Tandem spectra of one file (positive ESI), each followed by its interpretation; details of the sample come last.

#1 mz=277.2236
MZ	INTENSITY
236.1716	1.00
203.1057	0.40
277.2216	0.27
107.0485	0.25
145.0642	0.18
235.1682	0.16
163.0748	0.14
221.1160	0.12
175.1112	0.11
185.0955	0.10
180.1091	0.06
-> Composition C15H30N2NaO+; not identified further. This ion alone may not settle the call. Much of the strong signal is not assigned to this ion. Observed at 10.3 min.

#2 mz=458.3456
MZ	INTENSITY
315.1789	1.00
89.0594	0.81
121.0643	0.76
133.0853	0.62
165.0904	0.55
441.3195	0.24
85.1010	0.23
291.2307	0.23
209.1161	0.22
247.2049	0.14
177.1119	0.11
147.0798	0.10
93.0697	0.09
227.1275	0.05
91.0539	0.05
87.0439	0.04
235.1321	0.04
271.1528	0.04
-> [M+NH4]+ of C25H44O6; a weak lead is CCCCCCCCCc1ccc(OCCOCCOCCOCCOCCO)cc1 or something close to it. Likely class: Benzene and substituted derivatives. Observed at 10.7 min.
Ranked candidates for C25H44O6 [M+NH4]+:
CCCCCCC(C)(C)c1ccc(OCCOCCOCCOCCOCCO)cc1: 0.28
CCCCCCCCCc1ccc(OCCOCCOCCOCCOCCO)cc1: 0.14
none of these: 0.58
Peak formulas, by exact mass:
441.3195: C25H45O6+ (NH3 lost)
315.1789: C16H27O6+ (C9H21N lost)
271.1528: C14H23O5+ (C11H25NO lost)
247.2049: C17H27O+
235.1321: C14H19O3+
227.1275: C12H19O4+
209.1161: C12H17O3+
165.0904: C10H13O2+
147.0798: C10H11O+
121.0643: C8H9O+
93.0697: C7H9+
91.0539: C7H7+
87.0439: C4H7O2+
85.1010: C6H13+

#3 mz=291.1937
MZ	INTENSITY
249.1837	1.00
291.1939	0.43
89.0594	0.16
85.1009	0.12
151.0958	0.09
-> Likely formula C18H26O3 ([M+H]+, ion C18H27O3+). Observed at 10.1 min.
Peak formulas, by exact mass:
291.1939: C18H27O3+ (precursor)
249.1837: C16H25O2+ (C2H2O lost)
85.1009: C6H13+

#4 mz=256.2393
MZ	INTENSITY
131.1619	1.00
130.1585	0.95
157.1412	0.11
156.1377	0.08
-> Small ions: 156.1377 C9H18NO+, 130.1585 C8H20N+. Observed at 10.3 min.

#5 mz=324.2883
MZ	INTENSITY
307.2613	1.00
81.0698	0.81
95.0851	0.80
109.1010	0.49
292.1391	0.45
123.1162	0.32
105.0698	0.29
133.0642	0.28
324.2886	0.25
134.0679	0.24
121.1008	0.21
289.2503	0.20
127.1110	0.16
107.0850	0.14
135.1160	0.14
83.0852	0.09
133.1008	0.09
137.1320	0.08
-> Likely formula C20H34O2 ([M+NH4]+, ion C20H38NO2+). Observed at 10.6 min.
Peak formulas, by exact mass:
324.2886: C20H38NO2+ (precursor)
307.2613: C20H35O2+ (NH3 lost)
137.1320: C10H17+ (C10H21NO2 lost)
135.1160: C10H15+ (C10H23NO2 lost)
133.1008: C10H13+ (C10H25NO2 lost)
133.0642: C9H9O+ (C11H29NO lost)
127.1110: C8H15O+ (C12H23NO lost)
123.1162: C9H15+
121.1008: C9H13+
109.1010: C8H13+
107.0850: C8H11+
105.0698: C8H9+
95.0851: C7H11+
83.0852: C6H11+
81.0698: C6H9+

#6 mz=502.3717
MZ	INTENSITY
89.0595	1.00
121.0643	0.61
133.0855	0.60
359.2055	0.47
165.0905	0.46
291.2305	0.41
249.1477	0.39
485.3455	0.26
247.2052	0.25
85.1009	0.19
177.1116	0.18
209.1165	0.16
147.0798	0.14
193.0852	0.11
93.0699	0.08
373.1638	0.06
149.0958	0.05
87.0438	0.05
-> [M+NH4]+ of C27H48O7; a weak lead is CCCCCCCCCc1ccc(OCCOCCOCCOCCOCCOCCO)cc1 or something close to it. Likely class: Benzene and substituted derivatives. Observed at 10.7 min.
Ranked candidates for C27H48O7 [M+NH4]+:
CCCCCCC(C)(C)c1ccc(OCCOCCOCCOCCOCCOCCO)cc1: 0.21
CCCCCCCCCc1ccc(OCCOCCOCCOCCOCCOCCO)cc1: 0.14
none of these: 0.65
Peak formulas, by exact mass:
485.3455: C27H49O7+ (NH3 lost)
359.2055: C18H31O7+ (C9H21N lost)
249.1477: C15H21O3+
247.2052: C17H27O+
209.1165: C12H17O3+
193.0852: C11H13O3+
165.0905: C10H13O2+
149.0958: C10H13O+
147.0798: C10H11O+
121.0643: C8H9O+
93.0699: C7H9+
87.0438: C4H7O2+
85.1009: C6H13+

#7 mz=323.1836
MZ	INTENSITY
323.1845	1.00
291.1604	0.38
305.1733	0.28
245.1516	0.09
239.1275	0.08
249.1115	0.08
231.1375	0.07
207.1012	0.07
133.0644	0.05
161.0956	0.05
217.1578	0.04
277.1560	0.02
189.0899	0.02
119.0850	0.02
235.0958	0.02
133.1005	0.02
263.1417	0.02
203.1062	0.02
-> Likely formula C18H26O5 ([M+H]+, ion C18H27O5+). Observed at 10.1 min.
Peak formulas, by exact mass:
323.1845: C18H27O5+ (precursor)
305.1733: C18H25O4+ (H2O lost)
249.1115: C14H17O4+ (C4H10O lost)
239.1275: C13H19O4+ (C5H8O lost)
235.0958: C13H15O4+ (C5H12O lost)
231.1375: C15H19O2+ (C3H8O3 lost)
217.1578: C15H21O+ (C3H6O4 lost)
207.1012: C12H15O3+ (C6H12O2 lost)
203.1062: C13H15O2+ (C5H12O3 lost)
189.0899: C12H13O2+ (C6H14O3 lost)
161.0956: C11H13O+ (C7H14O4 lost)
133.1005: C10H13+ (C8H14O5 lost)
133.0644: C9H9O+ (C9H18O4 lost)
119.0850: C9H11+

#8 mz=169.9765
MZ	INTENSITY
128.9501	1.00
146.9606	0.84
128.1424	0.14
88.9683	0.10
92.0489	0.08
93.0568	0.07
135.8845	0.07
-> Likely inorganic or metal-containing ion. Observed at 10.2 min.

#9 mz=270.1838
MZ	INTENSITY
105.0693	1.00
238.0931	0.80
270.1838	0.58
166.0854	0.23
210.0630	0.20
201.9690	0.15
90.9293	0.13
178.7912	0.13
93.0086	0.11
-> Ion formula probably C18H24NO+. Observed at 10.2 min.

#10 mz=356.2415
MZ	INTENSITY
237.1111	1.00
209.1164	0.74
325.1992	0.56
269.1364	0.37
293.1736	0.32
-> Ion formula probably C19H34NO5+. This ion alone may not settle the call. Observed at 10.1 min.
Peak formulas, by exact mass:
325.1992: C18H29O5+ (CH5N lost)
293.1736: C17H25O4+ (C2H9NO lost)
269.1364: C14H21O5+ (C5H13N lost)
209.1164: C12H17O3+ (C7H17NO2 lost)

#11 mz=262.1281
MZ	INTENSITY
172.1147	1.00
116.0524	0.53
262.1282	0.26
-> Ion formula probably C12H24NOS2+. Observed at 10.4 min.
Ranked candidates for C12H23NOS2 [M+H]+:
CCCCN(CCCC)C(=S)SCC(C)=O (in silico): 0.14
none of these: 0.86
Peak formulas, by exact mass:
262.1282: C12H24NOS2+ (precursor)
172.1147: C9H18NS+ (C3H6OS lost)
116.0524: C5H10NS+ (C7H14OS lost)

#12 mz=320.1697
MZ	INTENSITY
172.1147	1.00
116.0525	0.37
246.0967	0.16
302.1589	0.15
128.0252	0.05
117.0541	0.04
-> Ion formula probably C15H30NO2S2+. Observed at 10.3 min.
Ranked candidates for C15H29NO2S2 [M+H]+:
butyl 2-(dibutylcarbamothioylsulfanyl)acetate, CCCCOC(=O)CSC(=S)N(CCCC)CCCC: 0.12
none of these: 0.88
Peak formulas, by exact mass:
302.1589: C15H28NOS2+ (H2O lost)
246.0967: C11H20NOS2+ (C4H10O lost)
172.1147: C9H18NS+ (C6H12O2S lost)
116.0525: C5H10NS+

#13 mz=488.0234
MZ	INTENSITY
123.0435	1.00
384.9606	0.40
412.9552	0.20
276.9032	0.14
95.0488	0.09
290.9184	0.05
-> Small ions: 123.0435 C7H7O2+, 95.0488 C6H7O+. Observed at 10.6 min.

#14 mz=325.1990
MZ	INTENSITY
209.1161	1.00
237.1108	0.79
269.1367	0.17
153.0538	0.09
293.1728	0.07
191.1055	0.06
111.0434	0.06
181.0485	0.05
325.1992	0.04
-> Likely formula C18H28O5 ([M+H]+, ion C18H29O5+). Observed at 10.1 min.
Peak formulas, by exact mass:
325.1992: C18H29O5+ (precursor)
293.1728: C17H25O4+ (CH4O lost)
269.1367: C14H21O5+ (C4H8 lost)
237.1108: C13H17O4+ (C5H12O lost)
209.1161: C12H17O3+ (C6H12O2 lost)
191.1055: C12H15O2+ (C6H14O3 lost)
181.0485: C9H9O4+ (C9H20O lost)
153.0538: C8H9O3+ (C10H20O2 lost)
111.0434: C6H7O2+

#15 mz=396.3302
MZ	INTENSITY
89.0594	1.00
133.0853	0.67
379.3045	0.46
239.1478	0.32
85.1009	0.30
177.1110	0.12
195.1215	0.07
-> [M+NH4]+ of C20H42O6; a weak lead is 2-[2-[2-[2-(2-decoxyethoxy)ethoxy]ethoxy]ethoxy]ethanol, CCCCCCCCCCOCCOCCOCCOCCOCCO or something close to it. Likely class: Organooxygen compounds. Observed at 10.1 min.
Ranked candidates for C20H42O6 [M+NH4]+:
2-[2-[2-[2-(2-decoxyethoxy)ethoxy]ethoxy]ethoxy]ethanol, CCCCCCCCCCOCCOCCOCCOCCOCCO: 0.51
CCCCC(C)CCCCOCCOCCOCCOCCOCCO: 0.06
CCCCCCC(C)CCOCCOCCOCCOCCOCCO: 0.05
CC(C)CCCCCCCOCCOCCOCCOCCOCCO: 0.04
CCCCCC(C)CCCOCCOCCOCCOCCOCCO: 0.04
none of these: 0.30
Peak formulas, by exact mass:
379.3045: C20H43O6+ (NH3 lost)
239.1478: C10H23O6+ (C10H23N lost)
195.1215: C8H19O5+
177.1110: C8H17O4+
133.0853: C6H13O3+
89.0594: C4H9O2+
85.1009: C6H13+

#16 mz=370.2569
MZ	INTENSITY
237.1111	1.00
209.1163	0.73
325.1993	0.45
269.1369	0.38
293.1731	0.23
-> Ion formula probably C20H36NO5+. Observed at 10.1 min.
Peak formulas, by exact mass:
325.1993: C18H29O5+ (C2H7N lost)
293.1731: C17H25O4+ (C3H11NO lost)
269.1369: C14H21O5+ (C6H15N lost)
209.1163: C12H17O3+ (C8H19NO2 lost)

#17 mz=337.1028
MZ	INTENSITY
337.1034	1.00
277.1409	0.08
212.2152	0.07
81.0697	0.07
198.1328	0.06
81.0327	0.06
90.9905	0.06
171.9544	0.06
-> Composition C18H18NaO5+; not identified further. This ion alone may not settle the call. Observed at 9.9 min.

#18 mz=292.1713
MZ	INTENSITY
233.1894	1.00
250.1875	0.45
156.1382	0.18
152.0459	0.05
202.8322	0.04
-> Ion formula probably C17H26NOS+. This ion alone may not settle the call. Observed at 10.4 min.
Peak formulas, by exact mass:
233.1894: C16H25O+ (CHNS lost)
156.1382: C9H18NO+ (C8H8S lost)

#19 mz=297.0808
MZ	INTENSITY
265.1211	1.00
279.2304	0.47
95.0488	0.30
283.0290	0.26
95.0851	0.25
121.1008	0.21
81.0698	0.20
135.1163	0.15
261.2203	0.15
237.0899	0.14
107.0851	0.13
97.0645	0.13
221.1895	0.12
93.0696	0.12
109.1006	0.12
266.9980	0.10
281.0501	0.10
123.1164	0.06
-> Small ions: 97.0645 C6H9O+, 95.0851 C7H11+, 95.0488 C6H7O+, 93.0696 C7H9+, 81.0698 C6H9+. Observed at 10.5 min.

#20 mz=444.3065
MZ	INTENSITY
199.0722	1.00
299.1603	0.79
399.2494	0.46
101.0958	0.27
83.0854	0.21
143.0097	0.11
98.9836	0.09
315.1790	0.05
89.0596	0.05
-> Likely formula C20H43O7P ([M+NH4]+, ion C20H47NO7P+). Observed at 10.4 min.
Ranked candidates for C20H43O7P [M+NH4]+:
CCCCCCOCCOP(=O)(OCCOCCCC)OCCOCCCC (in silico): 0.10
none of these: 0.90
Peak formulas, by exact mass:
399.2494: C18H40O7P+ (C2H7N lost)
299.1603: C12H28O6P+ (C8H19NO lost)
199.0722: C6H16O5P+
143.0097: C2H8O5P+
101.0958: C6H13O+
98.9836: H4O4P+
89.0596: C4H9O2+
83.0854: C6H11+

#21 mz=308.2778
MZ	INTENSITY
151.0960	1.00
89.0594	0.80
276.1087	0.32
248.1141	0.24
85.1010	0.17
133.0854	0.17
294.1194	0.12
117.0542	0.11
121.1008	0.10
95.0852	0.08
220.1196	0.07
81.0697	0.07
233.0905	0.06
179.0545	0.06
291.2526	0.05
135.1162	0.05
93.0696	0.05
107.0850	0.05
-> [M+NH4]+ of C16H34O4; a weak lead is 2-[2-(2-decoxyethoxy)ethoxy]ethanol, CCCCCCCCCCOCCOCCOCCO or something close to it. Likely class: Organooxygen compounds. Observed at 10.3 min.
Ranked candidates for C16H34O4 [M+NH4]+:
2-[2-(2-decoxyethoxy)ethoxy]ethanol, CCCCCCCCCCOCCOCCOCCO: 0.51
2-[2-[2-(8-methylnonoxy)ethoxy]ethoxy]ethanol, CC(C)CCCCCCCOCCOCCOCCO: 0.11
none of these: 0.38
Peak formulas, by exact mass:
291.2526: C16H35O4+ (NH3 lost)
151.0960: C6H15O4+ (C10H23N lost)
135.1162: C10H15+ (C6H23NO4 lost)
121.1008: C9H13+ (C7H25NO4 lost)
117.0542: C5H9O3+ (C11H29NO lost)
107.0850: C8H11+
95.0852: C7H11+
93.0696: C7H9+
85.1010: C6H13+
81.0697: C6H9+

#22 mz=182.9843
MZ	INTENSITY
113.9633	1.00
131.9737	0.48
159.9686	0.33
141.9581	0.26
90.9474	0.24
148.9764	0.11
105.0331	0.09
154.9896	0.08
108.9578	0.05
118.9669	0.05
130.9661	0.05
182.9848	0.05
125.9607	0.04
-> Likely inorganic or metal-containing ion. Observed at 10.4 min.

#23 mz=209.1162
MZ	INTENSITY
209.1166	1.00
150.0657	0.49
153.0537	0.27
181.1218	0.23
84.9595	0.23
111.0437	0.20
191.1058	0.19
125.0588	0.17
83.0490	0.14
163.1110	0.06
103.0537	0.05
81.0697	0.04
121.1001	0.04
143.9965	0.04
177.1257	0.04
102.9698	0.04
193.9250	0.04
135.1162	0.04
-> Composition C12H17O3+; not identified further. May be an in-source fragment. Observed at 10.1 min.
Peak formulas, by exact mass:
209.1166: C12H17O3+ (precursor)
191.1058: C12H15O2+ (H2O lost)
181.1218: C11H17O2+ (CO lost)
163.1110: C11H15O+ (CH2O2 lost)
153.0537: C8H9O3+ (C4H8 lost)
135.1162: C10H15+ (C2H2O3 lost)
125.0588: C7H9O2+ (C5H8O lost)
121.1001: C9H13+ (C3H4O3 lost)
111.0437: C6H7O2+ (C6H10O lost)
103.0537: C8H7+ (C4H10O3 lost)
83.0490: C5H7O+ (C7H10O2 lost)
81.0697: C6H9+ (C6H8O3 lost)

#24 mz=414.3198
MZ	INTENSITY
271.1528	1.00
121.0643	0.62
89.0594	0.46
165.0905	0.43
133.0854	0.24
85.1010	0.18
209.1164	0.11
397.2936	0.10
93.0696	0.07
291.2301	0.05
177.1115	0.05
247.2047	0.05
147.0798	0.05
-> Likely formula C23H40O5 ([M+NH4]+, ion C23H44NO5+). Observed at 10.7 min.
Ranked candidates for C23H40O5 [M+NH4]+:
CCCCCCC(C)(C)c1ccc(OCCOCCOCCOCCO)cc1: 0.30
none of these: 0.70
Peak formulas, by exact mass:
397.2936: C23H41O5+ (NH3 lost)
271.1528: C14H23O5+ (C9H21N lost)
209.1164: C12H17O3+
165.0905: C10H13O2+
147.0798: C10H11O+
121.0643: C8H9O+
93.0696: C7H9+
85.1010: C6H13+

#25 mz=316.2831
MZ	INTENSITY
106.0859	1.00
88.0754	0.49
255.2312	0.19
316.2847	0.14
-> [M+H]+ of C18H37NO3; probably N,N-bis(2-hydroxyethyl)tetradecanamide, CCCCCCCCCCCCCC(=O)N(CCO)CCO or a near isomer. Likely class: Fatty Acyls. Observed at 10.3 min.
Ranked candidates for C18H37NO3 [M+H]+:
N,N-bis(2-hydroxyethyl)tetradecanamide, CCCCCCCCCCCCCC(=O)N(CCO)CCO: 0.73
none of these: 0.27
Peak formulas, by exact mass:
316.2847: C18H38NO3+ (precursor)
255.2312: C16H31O2+ (C2H7NO lost)
106.0859: C4H12NO2+
88.0754: C4H10NO+

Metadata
Source given for the study: environmental samples
MS platform: Q Exactive
Sample: extract: solid phase extraction (PPL), methanol; method: C18 reverse phase, positive mode, Q Exactive; material: soil dissolved organic matter; setting: Amazon rain-forest soil
Data set: Soil DOM
Tags: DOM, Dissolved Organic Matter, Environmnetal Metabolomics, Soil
